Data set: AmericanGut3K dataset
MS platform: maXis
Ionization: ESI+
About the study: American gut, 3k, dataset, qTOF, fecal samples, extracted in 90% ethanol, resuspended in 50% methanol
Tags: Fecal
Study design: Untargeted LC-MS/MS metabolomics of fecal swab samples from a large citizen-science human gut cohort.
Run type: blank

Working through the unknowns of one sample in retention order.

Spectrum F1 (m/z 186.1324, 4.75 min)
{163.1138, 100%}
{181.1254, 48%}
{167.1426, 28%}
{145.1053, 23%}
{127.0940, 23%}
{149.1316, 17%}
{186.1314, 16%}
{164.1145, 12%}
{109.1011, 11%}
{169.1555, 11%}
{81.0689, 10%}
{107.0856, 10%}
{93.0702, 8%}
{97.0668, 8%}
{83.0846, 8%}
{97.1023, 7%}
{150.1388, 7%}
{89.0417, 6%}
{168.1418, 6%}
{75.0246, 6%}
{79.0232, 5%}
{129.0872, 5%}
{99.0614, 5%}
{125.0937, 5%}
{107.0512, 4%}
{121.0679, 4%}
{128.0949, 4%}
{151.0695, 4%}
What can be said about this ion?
By mass alone: 109.1011 C8H13+. Formula: undetermined. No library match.

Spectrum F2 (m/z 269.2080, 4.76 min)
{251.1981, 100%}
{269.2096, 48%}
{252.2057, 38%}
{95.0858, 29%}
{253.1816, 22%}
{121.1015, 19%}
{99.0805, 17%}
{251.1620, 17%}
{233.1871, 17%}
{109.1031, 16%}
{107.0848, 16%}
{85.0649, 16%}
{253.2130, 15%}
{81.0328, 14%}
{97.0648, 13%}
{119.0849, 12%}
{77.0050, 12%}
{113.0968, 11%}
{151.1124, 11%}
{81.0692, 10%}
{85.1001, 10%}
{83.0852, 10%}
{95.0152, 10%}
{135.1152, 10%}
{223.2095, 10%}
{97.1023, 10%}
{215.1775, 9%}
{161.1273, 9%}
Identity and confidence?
Losses from the precursor: H2O to 251.1981, 2 H2O to 233.1871. By mass alone: 85.1001 C6H13+. Formula candidates: C14H30NaO3+, score 0.22. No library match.

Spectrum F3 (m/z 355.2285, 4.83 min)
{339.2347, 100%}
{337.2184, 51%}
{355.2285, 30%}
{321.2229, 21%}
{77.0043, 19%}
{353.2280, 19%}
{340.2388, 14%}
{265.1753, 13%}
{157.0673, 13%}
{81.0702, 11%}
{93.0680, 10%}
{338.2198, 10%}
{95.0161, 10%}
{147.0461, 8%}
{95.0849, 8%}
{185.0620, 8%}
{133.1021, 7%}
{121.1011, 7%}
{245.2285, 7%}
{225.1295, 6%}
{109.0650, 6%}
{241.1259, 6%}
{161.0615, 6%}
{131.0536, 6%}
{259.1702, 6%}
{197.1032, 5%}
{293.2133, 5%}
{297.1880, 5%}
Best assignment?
Best ion formula, uncertain: C23H31O3+. A better scan would help confirm this.
